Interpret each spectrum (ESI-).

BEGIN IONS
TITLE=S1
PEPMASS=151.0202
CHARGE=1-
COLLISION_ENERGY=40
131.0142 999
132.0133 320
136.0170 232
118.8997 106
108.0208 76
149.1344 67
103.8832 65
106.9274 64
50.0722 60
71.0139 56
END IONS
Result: Neutral losses: HF to 131.0142. It comes off at 648 s.

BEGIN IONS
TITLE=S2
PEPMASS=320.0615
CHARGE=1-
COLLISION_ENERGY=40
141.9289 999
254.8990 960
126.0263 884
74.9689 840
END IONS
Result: Reads as inorganic or metal-containing ion. Confidence 0.65. It comes off at 685 s.

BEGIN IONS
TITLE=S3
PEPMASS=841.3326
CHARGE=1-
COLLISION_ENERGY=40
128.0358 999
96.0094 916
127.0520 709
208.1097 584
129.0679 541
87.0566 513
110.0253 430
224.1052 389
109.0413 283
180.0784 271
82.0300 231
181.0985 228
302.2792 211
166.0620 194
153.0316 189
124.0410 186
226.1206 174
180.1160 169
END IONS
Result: Unknown. The spectrum may be mixed. It comes off at 741 s.

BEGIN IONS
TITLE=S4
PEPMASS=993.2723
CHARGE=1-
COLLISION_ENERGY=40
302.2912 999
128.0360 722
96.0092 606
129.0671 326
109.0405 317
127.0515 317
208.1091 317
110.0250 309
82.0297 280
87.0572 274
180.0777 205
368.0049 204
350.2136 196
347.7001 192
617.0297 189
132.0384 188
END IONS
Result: Unknown. The spectrum may be mixed. It comes off at 743 s.

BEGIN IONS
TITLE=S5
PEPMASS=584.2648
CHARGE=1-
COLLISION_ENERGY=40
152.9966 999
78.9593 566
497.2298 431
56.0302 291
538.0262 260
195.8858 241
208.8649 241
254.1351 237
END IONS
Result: Tentative formulas, best first: C20H47N3O12PS-, score 0.16. It comes off at 793 s.

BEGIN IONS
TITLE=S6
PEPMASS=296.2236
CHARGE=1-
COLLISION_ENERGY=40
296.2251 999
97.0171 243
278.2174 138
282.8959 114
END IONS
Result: Ion formula probably C17H30NO3-. A better scan would help confirm this. It comes off at 795 s.

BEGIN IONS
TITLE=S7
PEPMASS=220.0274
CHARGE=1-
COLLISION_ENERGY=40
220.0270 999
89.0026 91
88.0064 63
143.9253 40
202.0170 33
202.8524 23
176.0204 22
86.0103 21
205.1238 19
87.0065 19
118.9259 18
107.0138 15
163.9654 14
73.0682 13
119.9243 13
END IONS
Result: Neutral losses: H2O to 202.0170, C4H8 to 163.9654. It comes off at 805 s.

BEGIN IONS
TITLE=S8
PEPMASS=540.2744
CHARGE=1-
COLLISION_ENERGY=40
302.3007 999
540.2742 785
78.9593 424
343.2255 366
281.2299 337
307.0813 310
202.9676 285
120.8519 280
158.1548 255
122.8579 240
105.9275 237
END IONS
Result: Ion formula probably C27H43NO8P-. It comes off at 807 s.

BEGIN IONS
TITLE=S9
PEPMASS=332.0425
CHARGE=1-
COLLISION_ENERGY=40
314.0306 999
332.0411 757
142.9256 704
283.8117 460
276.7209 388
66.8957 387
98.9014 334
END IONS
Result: Reads as inorganic or metal-containing ion. Confidence 0.65. It comes off at 814 s.

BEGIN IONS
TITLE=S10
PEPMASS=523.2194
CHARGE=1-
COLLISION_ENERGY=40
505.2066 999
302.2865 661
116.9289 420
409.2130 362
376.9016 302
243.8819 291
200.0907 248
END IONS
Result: Ion formula probably C26H35O11-. Some main peaks are unassigned, so the spectrum may be mixed. It comes off at 840 s.

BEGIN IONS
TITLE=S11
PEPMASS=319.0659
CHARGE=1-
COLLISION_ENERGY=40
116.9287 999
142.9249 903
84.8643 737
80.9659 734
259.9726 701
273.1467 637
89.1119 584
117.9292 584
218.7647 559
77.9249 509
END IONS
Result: Reads as inorganic or metal-containing ion. Confidence 0.65. The spectrum may be mixed. It comes off at 843 s.

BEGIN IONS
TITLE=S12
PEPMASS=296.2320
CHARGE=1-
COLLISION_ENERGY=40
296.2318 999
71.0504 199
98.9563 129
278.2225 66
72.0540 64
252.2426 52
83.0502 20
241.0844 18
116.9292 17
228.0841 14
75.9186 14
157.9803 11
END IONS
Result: Composition C18H31O3-; not identified further. What was isolated is the M+1 isotope of that ion. It comes off at 857 s.

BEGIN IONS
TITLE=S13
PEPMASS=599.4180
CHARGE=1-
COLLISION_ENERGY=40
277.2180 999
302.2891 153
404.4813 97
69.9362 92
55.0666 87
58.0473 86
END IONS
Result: Tentative formulas, best first: C33H59O9-, score 0.29. It comes off at 864 s.

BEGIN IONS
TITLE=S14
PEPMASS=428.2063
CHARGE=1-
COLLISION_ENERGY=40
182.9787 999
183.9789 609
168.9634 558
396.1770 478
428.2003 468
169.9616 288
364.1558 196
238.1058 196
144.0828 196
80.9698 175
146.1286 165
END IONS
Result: Tentative formulas, best first: C17H35NO9P-, score 0.53. It comes off at 865 s.

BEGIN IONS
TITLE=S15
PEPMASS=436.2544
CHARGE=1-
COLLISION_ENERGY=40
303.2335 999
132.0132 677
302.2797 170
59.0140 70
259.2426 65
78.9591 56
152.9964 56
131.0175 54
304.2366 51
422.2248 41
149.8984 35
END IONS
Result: Ion formula probably C21H40O7P-. What was isolated is the M+1 isotope of that ion. Confidence 0.67. It comes off at 881 s.

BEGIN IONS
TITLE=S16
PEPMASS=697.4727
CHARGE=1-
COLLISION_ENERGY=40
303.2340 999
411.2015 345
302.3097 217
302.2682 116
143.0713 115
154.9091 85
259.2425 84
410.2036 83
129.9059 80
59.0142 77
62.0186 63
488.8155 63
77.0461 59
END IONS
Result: No confident match or formula. It comes off at 881 s.

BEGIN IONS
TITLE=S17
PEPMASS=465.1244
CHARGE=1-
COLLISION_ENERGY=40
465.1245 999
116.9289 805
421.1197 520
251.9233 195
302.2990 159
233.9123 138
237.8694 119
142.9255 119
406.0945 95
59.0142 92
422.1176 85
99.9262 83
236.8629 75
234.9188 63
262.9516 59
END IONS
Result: Neutral losses: HNCO to 422.1176. It comes off at 882 s.

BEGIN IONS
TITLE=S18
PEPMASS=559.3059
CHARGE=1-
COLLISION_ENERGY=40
559.3050 999 precursor
331.2648 856 C22H35O2-
152.9960 734 C3H6O5P-
78.9592 315 O3P-
302.3015 260
470.1764 198
493.8406 193
251.8212 167
152.9672 159
END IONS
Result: A weak lead: LPG 22:4, C28H49O9P, [M-H]-. Confidence 0.61. It comes off at 889 s.

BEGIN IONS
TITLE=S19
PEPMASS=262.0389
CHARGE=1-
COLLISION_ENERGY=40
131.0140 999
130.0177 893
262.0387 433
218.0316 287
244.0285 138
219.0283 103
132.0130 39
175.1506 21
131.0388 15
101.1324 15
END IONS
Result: Reads as metal adduct ion. Confidence 0.60. It comes off at 899 s.

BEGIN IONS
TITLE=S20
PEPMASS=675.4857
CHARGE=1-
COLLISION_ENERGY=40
281.2493 999 C18H33O2-
302.2763 99
78.9588 36
420.2116 36
434.5321 34
552.2838 32
318.6584 31
210.1157 30
549.1996 29
73.9187 27
END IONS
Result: Ion formula probably C40H67O8-. Confidence 0.88. It comes off at 902 s.

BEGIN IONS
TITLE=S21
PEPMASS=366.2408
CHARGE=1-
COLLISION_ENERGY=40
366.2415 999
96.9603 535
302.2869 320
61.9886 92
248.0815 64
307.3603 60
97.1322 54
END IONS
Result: Ion formula probably C18H37O5S-. What was isolated is the M+1 isotope of that ion. It comes off at 905 s.

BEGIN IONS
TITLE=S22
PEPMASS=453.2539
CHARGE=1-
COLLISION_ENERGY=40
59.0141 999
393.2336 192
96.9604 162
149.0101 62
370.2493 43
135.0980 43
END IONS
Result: Tentative formulas, best first: C21H41O8S-, score 0.20. Neutral losses: C2H4O2 to 393.2336. It comes off at 907 s.

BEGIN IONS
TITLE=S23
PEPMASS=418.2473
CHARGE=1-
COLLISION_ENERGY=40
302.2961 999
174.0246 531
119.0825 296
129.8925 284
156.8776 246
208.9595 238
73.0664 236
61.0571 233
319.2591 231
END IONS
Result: Unknown. It comes off at 912 s.

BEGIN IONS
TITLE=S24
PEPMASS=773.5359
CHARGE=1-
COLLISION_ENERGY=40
281.2492 999 C18H33O2-
101.1335 239 C7H17-
634.0823 191
78.9594 187 O3P-
119.0281 158
140.0885 152
END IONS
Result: Ion C42H78O10P-, likely [M-H]- of C42H79O10P; structure open. Confidence 0.72. It comes off at 931 s.

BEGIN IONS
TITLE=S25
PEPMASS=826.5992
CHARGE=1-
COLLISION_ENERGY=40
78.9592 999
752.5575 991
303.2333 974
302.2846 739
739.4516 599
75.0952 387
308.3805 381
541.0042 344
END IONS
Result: Ion C46H85NO9P-, likely [M+CH3COO]- of C44H82NO7P; structure open. It comes off at 945 s.

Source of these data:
Sample origin: Mus musculus
Mass spectrometer: Thermo Q Exactive HF hybrid Orbitrap
Sample metadata: genotype: FMR1 knockout; material: anterior cingulate cortex; sample source: Anterior Cingulate Cortex; chromatography: Reversed phase; Thermo Hypersil GOLD aQ (100 x 2.1mm,1.9um)
Dataset: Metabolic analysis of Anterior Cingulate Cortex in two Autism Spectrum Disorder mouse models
